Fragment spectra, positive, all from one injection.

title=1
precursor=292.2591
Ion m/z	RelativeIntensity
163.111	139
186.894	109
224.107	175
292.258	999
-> Best ion formula, uncertain: C17H35NNaO+. Another ion of the same compound would help confirm this. tR 459 s.

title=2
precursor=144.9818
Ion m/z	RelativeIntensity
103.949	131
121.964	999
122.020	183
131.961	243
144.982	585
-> Best ion formula, uncertain: C5H2N2NaS+. This scan alone may not settle the call. Much of the strong signal is not assigned to this ion. tR 392 s.

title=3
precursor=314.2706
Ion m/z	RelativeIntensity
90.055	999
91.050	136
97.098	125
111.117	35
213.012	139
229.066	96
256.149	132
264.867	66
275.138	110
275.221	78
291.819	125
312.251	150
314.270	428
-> Best ion formula, uncertain: C18H36NO3+. tR 396 s.
Fragment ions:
m/z 314.270 C18H36NO3+ (precursor)
m/z 90.055 C3H8NO2+

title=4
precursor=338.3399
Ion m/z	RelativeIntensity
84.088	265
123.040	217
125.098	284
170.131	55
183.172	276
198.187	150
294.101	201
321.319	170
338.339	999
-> Ion formula C22H44NO+; adduct and structure open. This scan alone may not settle the call. tR 572 s.

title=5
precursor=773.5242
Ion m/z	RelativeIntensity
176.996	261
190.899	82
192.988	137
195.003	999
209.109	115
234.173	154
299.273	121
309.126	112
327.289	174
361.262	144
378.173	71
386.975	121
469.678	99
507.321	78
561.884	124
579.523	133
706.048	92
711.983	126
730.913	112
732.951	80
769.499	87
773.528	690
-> Best ion formula, uncertain: C40H79NaO10P+. This scan alone may not settle the call. tR 588 s.
Fragment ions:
m/z 773.528 C40H79NaO10P+ (precursor)
m/z 327.289 C20H39O3+

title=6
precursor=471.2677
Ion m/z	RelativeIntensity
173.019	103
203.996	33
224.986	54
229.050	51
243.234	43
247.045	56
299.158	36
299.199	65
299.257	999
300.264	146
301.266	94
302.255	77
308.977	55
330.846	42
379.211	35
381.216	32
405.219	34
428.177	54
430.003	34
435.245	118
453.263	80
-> Likely the lipid LPG 15:0 (C21H43O9P, [M+H]+). tR 336 s.
Fragment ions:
m/z 453.263 C21H42O8P+ loss of H2O
m/z 435.245 C21H40O7P+ loss of 2 H2O
m/z 299.257 C18H35O3+
m/z 299.199 C13H32O5P+
m/z 243.234 C15H31O2+
m/z 173.019 C3H10O6P+

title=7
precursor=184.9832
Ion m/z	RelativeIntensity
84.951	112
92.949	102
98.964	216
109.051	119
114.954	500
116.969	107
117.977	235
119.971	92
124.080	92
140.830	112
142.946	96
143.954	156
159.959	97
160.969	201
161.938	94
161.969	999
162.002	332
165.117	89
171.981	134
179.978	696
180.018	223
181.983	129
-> Likely inorganic or metal-containing ion. This scan alone may not settle the call. tR 599 s.

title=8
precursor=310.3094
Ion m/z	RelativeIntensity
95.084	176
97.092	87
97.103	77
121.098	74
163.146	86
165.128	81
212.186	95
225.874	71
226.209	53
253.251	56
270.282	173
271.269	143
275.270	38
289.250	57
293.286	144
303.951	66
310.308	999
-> Best ion formula, uncertain: C20H40NO+. tR 471 s.

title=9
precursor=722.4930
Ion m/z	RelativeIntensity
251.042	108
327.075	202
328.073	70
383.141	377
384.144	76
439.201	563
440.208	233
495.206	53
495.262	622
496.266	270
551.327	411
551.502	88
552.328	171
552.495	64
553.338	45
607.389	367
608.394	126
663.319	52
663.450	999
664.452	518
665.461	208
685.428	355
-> Best ion formula, uncertain: C44H69NO5P+. tR 553 s.
Fragment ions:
m/z 665.461 C42H66O4P+ loss of C2H3NO
m/z 664.452 C41H63NO4P+ loss of C3H6O
m/z 663.450 C42H64O4P+ loss of C2H5NO
m/z 607.389 C38H56O4P+
m/z 553.338 C34H50O4P+
m/z 551.327 C34H48O4P+
m/z 495.262 C30H40O4P+
m/z 439.201 C26H32O4P+
m/z 327.075 C18H16O4P+

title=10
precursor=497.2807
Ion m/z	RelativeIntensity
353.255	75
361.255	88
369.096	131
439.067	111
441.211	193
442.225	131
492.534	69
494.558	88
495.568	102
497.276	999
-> Ion formula C28H43NaO4P+; adduct and structure open. Another ion of the same compound would help confirm this. tR 431 s.

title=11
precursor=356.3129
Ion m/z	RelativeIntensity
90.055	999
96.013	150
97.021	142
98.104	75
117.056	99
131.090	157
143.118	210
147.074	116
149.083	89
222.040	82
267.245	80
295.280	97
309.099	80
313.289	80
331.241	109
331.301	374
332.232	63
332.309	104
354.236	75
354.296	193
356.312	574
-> Best ion formula, uncertain: C21H42NO3+. This scan alone may not settle the call. tR 455 s.

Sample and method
Organism: Staphylococcus aureus
Acquired on: maXis
Study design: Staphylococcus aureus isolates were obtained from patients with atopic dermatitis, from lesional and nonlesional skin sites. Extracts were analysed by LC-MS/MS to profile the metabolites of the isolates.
This injection: extract: ethyl acetate/methanol 50/50, SPE Oasis HLB; material: bacterial isolate extract; clinical group: atopic dermatitis
Title: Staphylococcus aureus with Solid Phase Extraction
